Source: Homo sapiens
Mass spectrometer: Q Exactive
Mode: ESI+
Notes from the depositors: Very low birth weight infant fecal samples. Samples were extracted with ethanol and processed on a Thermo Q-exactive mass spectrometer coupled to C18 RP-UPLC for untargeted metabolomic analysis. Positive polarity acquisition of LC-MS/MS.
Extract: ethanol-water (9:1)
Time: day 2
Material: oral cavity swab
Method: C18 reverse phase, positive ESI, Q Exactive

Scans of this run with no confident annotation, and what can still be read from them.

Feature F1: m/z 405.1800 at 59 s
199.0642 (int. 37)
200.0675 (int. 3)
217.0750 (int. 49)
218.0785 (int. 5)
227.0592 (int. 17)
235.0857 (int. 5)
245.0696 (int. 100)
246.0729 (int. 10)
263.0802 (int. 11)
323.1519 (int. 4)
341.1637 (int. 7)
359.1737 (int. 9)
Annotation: Candidate ion formulas, none certain: C16H29N4O6S+, score 0.15. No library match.

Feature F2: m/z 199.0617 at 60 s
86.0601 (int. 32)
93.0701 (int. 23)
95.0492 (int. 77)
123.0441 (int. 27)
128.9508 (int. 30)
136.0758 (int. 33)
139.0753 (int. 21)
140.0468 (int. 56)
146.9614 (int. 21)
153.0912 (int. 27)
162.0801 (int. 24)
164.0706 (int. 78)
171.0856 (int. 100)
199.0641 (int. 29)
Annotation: Low-mass fragments fit 93.0701 C7H9+, 86.0601 C4H8NO+. No formula scored well. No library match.

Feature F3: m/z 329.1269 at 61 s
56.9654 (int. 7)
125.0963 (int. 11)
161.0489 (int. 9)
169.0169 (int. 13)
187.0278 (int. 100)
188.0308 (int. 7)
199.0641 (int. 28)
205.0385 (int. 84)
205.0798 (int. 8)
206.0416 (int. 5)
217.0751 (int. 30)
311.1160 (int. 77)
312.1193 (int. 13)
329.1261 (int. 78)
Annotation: Precursor loses H2O to 311.1160. Candidate ion formulas, none certain: C12H27O6P2+, score 0.41. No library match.

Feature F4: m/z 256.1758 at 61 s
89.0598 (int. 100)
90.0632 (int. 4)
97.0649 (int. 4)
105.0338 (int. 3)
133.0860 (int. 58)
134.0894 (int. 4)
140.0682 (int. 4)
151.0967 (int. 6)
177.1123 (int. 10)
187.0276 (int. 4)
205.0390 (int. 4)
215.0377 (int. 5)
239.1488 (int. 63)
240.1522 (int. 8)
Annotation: [M+NH4]+ of C10H22O6, probably pentaethylene glycol, OCCOCCOCCOCCOCCO. (p = 0.90).
Possible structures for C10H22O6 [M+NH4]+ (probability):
- pentaethylene glycol, OCCOCCOCCOCCOCCO 90%
- none of these 10%
Fragment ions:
- 89.0598 C4H9O2+ (*CCOCCO)
- 133.0860 C6H13O3+ (*CCOCCOCCO)
- 151.0967 C6H15O4+ (*OCCOCCOCCO)
- 177.1123 C8H17O4+ (*CCOCCOCCOCCO)
- 239.1488 C10H23O6+

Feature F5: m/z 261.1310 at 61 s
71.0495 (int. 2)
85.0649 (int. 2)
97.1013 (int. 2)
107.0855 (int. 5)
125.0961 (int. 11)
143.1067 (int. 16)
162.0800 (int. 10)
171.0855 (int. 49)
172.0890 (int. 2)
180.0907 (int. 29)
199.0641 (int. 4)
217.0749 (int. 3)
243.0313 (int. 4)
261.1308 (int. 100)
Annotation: The ion is C10H22NaO6+. This ion alone may not settle the call.

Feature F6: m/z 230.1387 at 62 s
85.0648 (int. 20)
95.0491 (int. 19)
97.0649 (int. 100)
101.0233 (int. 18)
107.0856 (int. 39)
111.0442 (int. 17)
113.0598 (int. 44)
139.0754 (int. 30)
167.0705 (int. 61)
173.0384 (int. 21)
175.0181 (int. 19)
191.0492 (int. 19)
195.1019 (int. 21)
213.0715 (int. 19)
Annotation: C11H20NO4+; most likely C11H16O4 as [M+NH4]+. No structure assigned. (p = 0.86).
Fragment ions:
- 85.0648 C5H9O+
- 95.0491 C6H7O+
- 97.0649 C6H9O+
- 101.0233 C4H5O3+
- 107.0856 C8H11+
- 111.0442 C6H7O2+
- 113.0598 C6H9O2+
- 139.0754 C8H11O2+
- 167.0705 C9H11O3+
- 195.1019 C11H15O3+

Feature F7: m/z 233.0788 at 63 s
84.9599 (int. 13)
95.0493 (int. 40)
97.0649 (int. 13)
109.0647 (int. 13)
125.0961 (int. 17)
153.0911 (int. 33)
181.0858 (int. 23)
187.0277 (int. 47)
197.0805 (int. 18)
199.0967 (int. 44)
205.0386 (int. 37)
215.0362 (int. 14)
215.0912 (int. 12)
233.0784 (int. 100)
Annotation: Best ion formula, uncertain: C11H14NaO4+. A better scan would help confirm this. (p = 0.87).
Fragment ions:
- 95.0493 C6H7O+
- 97.0649 C6H9O+
- 109.0647 C7H9O+
- 125.0961 C8H13O+
- 153.0911 C9H13O2+
- 181.0858 C10H13O3+
- 197.0805 C10H13O4+
- 233.0784 C11H14NaO4+ (precursor)

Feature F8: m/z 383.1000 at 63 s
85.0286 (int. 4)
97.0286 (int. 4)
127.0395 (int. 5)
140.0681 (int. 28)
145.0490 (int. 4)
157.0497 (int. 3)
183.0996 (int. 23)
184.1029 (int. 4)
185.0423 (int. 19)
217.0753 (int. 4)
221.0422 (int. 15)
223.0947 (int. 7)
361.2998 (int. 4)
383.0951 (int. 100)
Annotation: Low-mass fragments fit 127.0395 C6H7O3+, 85.0286 C4H5O2+. No formula scored well. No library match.

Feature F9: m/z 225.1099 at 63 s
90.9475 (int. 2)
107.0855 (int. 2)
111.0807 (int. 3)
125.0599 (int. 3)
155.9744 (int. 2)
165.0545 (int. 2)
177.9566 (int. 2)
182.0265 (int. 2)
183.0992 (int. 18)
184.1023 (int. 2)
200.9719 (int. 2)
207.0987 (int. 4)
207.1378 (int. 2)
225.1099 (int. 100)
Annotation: C10H18NaO4+; most likely C10H18O4 as [M+Na]+. No structure assigned. A better scan would help confirm this. (p = 0.78).
Fragment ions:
- 107.0855 C8H11+
- 111.0807 C7H11O+
- 125.0599 C7H9O2+
- 183.0992 C8H16NaO3+
- 207.0987 C10H16NaO3+
- 225.1099 C10H18NaO4+ (precursor)

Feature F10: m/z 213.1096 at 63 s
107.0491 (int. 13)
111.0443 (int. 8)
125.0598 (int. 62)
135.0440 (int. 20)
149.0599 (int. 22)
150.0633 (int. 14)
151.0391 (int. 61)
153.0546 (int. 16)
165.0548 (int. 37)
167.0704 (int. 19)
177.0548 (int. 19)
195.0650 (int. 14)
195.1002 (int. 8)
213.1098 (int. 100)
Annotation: Best ion formula, uncertain: C9H18NaO4+. The call may need more than this one scan. Some main peaks are unassigned, so the spectrum may be mixed.

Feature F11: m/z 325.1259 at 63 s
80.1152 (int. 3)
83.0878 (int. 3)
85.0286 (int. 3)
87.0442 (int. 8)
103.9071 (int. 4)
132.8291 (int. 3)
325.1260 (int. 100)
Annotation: Best ion formula, uncertain: C14H22NaO7+. A better scan would help confirm this.

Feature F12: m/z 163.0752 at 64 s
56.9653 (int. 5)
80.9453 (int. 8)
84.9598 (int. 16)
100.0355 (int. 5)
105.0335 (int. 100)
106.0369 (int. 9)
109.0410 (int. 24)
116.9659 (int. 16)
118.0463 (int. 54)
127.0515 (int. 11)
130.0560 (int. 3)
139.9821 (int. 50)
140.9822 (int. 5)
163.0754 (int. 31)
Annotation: The ion is C10H11O2+.

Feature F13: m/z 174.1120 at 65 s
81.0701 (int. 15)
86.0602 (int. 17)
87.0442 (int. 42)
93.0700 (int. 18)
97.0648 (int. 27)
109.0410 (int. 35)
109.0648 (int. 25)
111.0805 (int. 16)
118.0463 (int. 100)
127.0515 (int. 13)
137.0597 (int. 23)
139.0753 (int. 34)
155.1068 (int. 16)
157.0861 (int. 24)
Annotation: C8H16NO3+; most likely C8H12O3 as [M+NH4]+. No structure assigned. (p = 0.94).
Fragment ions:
- 81.0701 C6H9+
- 87.0442 C4H7O2+
- 93.0700 C7H9+
- 97.0648 C6H9O+
- 109.0648 C7H9O+
- 111.0805 C7H11O+
- 139.0753 C8H11O2+
- 157.0861 C8H13O3+

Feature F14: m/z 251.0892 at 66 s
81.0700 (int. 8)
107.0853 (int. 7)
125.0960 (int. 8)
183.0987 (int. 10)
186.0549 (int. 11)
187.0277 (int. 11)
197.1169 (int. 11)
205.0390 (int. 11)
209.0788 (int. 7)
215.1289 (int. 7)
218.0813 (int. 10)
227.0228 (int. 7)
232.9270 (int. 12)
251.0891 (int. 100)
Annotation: Best ion formula, uncertain: C11H16NaO5+. A better scan would help confirm this.

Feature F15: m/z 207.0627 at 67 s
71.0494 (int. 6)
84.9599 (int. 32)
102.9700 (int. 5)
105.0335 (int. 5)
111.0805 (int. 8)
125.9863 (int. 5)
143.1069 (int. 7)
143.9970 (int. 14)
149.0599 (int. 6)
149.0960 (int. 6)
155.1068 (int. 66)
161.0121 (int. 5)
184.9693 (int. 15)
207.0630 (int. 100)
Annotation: The ion is C9H12NaO4+. This ion alone may not settle the call. Some main peaks are unassigned, so the spectrum may be mixed.
